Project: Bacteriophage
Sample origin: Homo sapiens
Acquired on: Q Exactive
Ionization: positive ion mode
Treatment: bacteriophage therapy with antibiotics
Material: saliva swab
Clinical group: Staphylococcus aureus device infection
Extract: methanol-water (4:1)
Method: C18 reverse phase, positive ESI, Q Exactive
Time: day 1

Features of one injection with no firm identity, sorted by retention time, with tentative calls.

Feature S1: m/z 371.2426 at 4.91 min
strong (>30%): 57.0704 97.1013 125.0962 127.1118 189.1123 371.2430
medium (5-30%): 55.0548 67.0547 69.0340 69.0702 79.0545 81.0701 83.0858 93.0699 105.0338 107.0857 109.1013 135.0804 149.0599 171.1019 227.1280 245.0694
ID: Best ion formula, uncertain: C20H35O6+.
Fragment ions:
m/z 55.0548 C4H7+
m/z 57.0704 C4H9+
m/z 67.0547 C5H7+
m/z 69.0340 C4H5O+
m/z 69.0702 C5H9+
m/z 79.0545 C6H7+
m/z 81.0701 C6H9+
m/z 83.0858 C6H11+
m/z 93.0699 C7H9+
m/z 97.1013 C7H13+
m/z 105.0338 C7H5O+
m/z 107.0857 C8H11+
m/z 109.1013 C8H13+
m/z 125.0962 C8H13O+
m/z 127.1118 C8H15O+
m/z 135.0804 C9H11O+
m/z 149.0599 C9H9O2+
m/z 171.1019 C9H15O3+
m/z 189.1123 C9H17O4+
m/z 227.1280 C12H19O4+
m/z 371.2430 precursor

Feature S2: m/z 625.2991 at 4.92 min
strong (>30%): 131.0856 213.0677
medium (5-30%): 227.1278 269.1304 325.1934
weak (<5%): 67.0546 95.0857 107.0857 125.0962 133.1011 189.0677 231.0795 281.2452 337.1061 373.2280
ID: Best ion formula, uncertain: C30H50KO11+.
Fragment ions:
m/z 125.0962 C8H13O+
m/z 131.0856 C10H11+
m/z 213.0677 C12H14KO+
m/z 227.1278 C12H19O4+
m/z 269.1304 C16H22KO+
m/z 325.1934 C20H30KO+
m/z 337.1061 C15H22KO6+

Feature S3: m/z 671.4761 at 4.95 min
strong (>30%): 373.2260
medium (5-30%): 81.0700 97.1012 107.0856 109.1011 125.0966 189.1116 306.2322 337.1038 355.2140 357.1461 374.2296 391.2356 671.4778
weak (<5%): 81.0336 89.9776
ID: By mass alone: 125.0966 C8H13O+, 109.1011 C8H13+, 107.0856 C8H11+, 97.1012 C7H13+, 81.0700 C6H9+.

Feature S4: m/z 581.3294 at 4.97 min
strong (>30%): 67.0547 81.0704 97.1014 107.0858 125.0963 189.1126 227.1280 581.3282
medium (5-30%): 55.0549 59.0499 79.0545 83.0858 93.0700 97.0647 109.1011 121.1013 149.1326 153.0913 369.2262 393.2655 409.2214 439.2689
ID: By mass alone: 153.0913 C9H13O2+, 149.1326 C11H17+, 125.0963 C8H13O+, 121.1013 C9H13+, 109.1011 C8H13+, 107.0858 C8H11+, 97.1014 C7H13+, 97.0647 C6H9O+, 93.0700 C7H9+, 83.0858 C6H11+, 81.0704 C6H9+, 79.0545 C6H7+, 67.0547 C5H7+.

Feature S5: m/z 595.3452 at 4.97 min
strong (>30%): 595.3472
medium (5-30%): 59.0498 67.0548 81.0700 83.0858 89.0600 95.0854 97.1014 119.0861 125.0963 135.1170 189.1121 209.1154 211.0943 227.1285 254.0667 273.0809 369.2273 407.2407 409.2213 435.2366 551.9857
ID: Candidate ion formulas, none certain: C30H52NaO10+ 0.27. By mass alone: 135.1170 C10H15+, 125.0963 C8H13O+, 119.0861 C9H11+, 97.1014 C7H13+, 95.0854 C7H11+, 89.0600 C4H9O2+, 83.0858 C6H11+, 81.0700 C6H9+, 67.0548 C5H7+, 59.0498 C3H7O+. Commonly read as 89.0600 (polyethylene glycol unit), though other structures fit.

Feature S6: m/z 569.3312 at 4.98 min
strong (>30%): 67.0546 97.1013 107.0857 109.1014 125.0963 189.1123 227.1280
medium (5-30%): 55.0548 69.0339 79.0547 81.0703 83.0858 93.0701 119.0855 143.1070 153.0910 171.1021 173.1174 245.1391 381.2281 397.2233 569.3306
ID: Candidate ion formulas, none certain: C30H49O10+ 0.37. By mass alone: 173.1174 C9H17O3+, 171.1021 C9H15O3+, 143.1070 C8H15O2+, 125.0963 C8H13O+, 119.0855 C9H11+, 109.1014 C8H13+, 107.0857 C8H11+, 97.1013 C7H13+, 93.0701 C7H9+, 83.0858 C6H11+, 81.0703 C6H9+, 79.0547 C6H7+, 69.0339 C4H5O+, 67.0546 C5H7+.

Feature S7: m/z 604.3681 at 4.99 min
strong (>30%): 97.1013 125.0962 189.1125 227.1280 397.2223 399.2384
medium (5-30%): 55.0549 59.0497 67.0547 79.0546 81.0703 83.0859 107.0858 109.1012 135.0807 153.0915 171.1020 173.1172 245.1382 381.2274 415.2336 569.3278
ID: Best ion formula, uncertain: C30H54NO11+.
Fragment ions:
m/z 55.0549 C4H7+
m/z 59.0497 C3H7O+
m/z 67.0547 C5H7+
m/z 79.0546 C6H7+
m/z 81.0703 C6H9+
m/z 83.0859 C6H11+
m/z 97.1013 C7H13+
m/z 107.0858 C8H11+
m/z 109.1012 C8H13+
m/z 125.0962 C8H13O+
m/z 135.0807 C9H11O+
m/z 153.0915 C9H13O2+
m/z 171.1020 C9H15O3+
m/z 173.1172 C9H17O3+
m/z 189.1125 C9H17O4+
m/z 227.1280 C12H19O4+
m/z 245.1382 C12H21O5+
m/z 381.2274 C21H33O6+
m/z 397.2223 C21H33O7+
m/z 399.2384 C21H35O7+
m/z 415.2336 C21H35O8+

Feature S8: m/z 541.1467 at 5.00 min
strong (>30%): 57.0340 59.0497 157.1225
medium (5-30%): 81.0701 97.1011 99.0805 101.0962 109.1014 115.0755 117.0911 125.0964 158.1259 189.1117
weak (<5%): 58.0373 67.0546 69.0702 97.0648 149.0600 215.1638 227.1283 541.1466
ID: Candidate ion formulas, none certain: C24H30O12P+ 0.20; C29H26NaO9+ 0.13. By mass alone: 157.1225 C9H17O2+, 125.0964 C8H13O+, 117.0911 C6H13O2+, 115.0755 C6H11O2+, 109.1014 C8H13+, 101.0962 C6H13O+, 99.0805 C6H11O+, 97.1011 C7H13+, 81.0701 C6H9+, 59.0497 C3H7O+, 57.0340 C3H5O+.
